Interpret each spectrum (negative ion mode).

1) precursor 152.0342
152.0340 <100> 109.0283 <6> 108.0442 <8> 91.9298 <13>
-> Reads as inorganic or metal-containing ion. A better scan would help confirm this. Confidence 0.78. Elutes at 1437 s. Collision energy 21.5.

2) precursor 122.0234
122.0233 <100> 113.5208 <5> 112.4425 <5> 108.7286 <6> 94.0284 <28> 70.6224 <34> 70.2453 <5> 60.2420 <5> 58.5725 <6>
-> Reads as inorganic or metal-containing ion. A better scan would help confirm this. Confidence 0.78. Elutes at 1436 s. Collision energy 21.5.

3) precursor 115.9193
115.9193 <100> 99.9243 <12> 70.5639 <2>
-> Reads as inorganic or metal-containing ion. A better scan would help confirm this. Confidence 0.78. Elutes at 1437 s. Collision energy 21.5.

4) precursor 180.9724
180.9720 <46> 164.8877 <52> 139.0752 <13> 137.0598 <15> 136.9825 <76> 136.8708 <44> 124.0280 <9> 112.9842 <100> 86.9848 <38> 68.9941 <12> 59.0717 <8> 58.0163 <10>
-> Reads as inorganic or metal-containing ion. Confidence 0.80. The spectrum may be mixed. Elutes at 1436 s. Collision energy 21.5.

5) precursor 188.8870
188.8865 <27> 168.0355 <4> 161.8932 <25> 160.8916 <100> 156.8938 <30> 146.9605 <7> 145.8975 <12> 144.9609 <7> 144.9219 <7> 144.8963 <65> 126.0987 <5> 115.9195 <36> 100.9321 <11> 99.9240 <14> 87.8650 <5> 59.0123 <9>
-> Reads as inorganic or metal-containing ion. Confidence 0.80. Elutes at 1435 s. Collision energy 21.5.

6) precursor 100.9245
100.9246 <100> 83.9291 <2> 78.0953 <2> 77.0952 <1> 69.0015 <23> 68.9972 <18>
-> Reads as inorganic or metal-containing ion. A better scan would help confirm this. Confidence 0.78. The spectrum may be mixed. Elutes at 1438 s. Collision energy 21.5.

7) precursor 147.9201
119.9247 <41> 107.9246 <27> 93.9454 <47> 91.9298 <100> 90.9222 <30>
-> Reads as inorganic or metal-containing ion. Confidence 0.80. Elutes at 1434 s. Collision energy 21.5.

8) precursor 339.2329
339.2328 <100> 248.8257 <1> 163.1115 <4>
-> [M-H]- of C23H32O2, probably 2,2`-Methylenebis(6-tert-butyl-p-cresol), Cc1cc(Cc2cc(C)cc(C(C)(C)C)c2O)c(O)c(C(C)(C)C)c1. Elutes at 1439 s. Collision energy 21.5.

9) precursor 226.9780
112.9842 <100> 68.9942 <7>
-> Reads as inorganic or metal-containing ion. A better scan would help confirm this. Confidence 0.78. Elutes at 1439 s. Collision energy 21.5.

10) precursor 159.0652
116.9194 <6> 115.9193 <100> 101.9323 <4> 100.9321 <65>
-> Reads as inorganic or metal-containing ion. Confidence 0.80. The spectrum may be mixed. Elutes at 1436 s. Collision energy 21.5.

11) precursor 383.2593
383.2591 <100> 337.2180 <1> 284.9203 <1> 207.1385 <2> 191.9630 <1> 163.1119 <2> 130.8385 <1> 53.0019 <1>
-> C25H35O3-; most likely C25H36O3 as [M-H]-. No structure assigned. Class: Benzene and substituted derivatives. A better scan would help confirm this. Confidence 0.93. Elutes at 1435 s. Collision energy 21.5.
Peak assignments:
- 383.2591 = C25H35O3- precursor
- 337.2180 = C23H29O2- loss of C2H6O
- 207.1385 = C13H19O2- loss of C12H16O
- 163.1119 = C11H15O-
Ranked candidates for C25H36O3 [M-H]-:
- Cc1cc(Cc2cc(CCCO)cc(C(C)(C)C)c2O)c(O)c(C(C)(C)C)c1 (in silico) 0.11
- not listed 0.89

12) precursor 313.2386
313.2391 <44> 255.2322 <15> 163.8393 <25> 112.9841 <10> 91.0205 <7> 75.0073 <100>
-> C18H33O4-; most likely C18H34O4 as [M-H]-. No structure assigned. Much of the strong signal is not assigned to this ion. Elutes at 1438 s. Collision energy 21.5.

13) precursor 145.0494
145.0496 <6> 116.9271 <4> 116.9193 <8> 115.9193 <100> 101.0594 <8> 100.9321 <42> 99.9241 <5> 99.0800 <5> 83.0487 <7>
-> Reads as inorganic or metal-containing ion. Confidence 0.80. The spectrum may be mixed. Elutes at 1436 s. Collision energy 21.5.

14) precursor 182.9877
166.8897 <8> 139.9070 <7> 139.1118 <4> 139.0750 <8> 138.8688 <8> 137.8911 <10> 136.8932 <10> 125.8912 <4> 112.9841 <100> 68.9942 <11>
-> Reads as inorganic or metal-containing ion. Confidence 0.80. Elutes at 1438 s. Collision energy 21.5.

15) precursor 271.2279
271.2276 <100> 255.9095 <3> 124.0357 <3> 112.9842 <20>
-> Tentative composition C16H31O3-. Elutes at 1438 s. Collision energy 21.5.

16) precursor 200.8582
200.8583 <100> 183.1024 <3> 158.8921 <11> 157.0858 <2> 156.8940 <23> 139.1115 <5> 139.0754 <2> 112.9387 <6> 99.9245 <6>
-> Reads as inorganic or metal-containing ion. Confidence 0.80. The spectrum may be mixed. Elutes at 1437 s. Collision energy 21.5.

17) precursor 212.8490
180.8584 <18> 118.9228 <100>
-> Reads as inorganic or metal-containing ion. Confidence 0.80. The spectrum may be mixed. Elutes at 1438 s. Collision energy 21.5.

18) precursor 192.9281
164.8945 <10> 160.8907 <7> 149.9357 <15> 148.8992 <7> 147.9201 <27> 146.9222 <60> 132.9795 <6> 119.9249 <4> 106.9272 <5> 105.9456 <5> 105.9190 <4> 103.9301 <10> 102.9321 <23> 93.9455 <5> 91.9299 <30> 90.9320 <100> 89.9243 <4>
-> Reads as inorganic or metal-containing ion. Confidence 0.80. Elutes at 1437 s. Collision energy 21.5.

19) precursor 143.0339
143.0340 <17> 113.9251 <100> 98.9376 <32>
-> Reads as inorganic or metal-containing ion. Confidence 0.80. The spectrum may be mixed. Elutes at 1436 s. Collision energy 21.5.

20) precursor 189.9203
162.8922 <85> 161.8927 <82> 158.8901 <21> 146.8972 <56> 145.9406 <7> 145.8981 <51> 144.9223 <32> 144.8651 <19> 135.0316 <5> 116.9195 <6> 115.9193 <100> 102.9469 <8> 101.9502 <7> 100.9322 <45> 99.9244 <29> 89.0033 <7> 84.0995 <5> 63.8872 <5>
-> Reads as inorganic or metal-containing ion. Confidence 0.80. Elutes at 1436 s. Collision energy 21.5.

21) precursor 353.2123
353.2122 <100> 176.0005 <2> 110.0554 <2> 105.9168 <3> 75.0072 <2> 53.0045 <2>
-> Tentative composition C23H29O3-. Elutes at 1434 s. Collision energy 21.5.

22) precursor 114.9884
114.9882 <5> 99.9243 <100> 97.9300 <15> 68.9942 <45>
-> Reads as inorganic or metal-containing ion. A better scan would help confirm this. Confidence 0.78. The spectrum may be mixed. Elutes at 1435 s. Collision energy 21.5.

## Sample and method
Species: Solanum lycopersicum
Acquired on: Thermo Q Exactive Plus Orbitrap
Preparation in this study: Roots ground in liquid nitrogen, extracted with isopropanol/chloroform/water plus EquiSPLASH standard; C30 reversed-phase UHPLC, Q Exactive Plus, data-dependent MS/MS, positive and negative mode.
Method: C30 reversed phase, negative mode
Material: roots
Extract: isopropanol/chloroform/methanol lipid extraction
Strain: Moneymaker
Treatment: hypoxia (48 h waterlogging)
Dataset: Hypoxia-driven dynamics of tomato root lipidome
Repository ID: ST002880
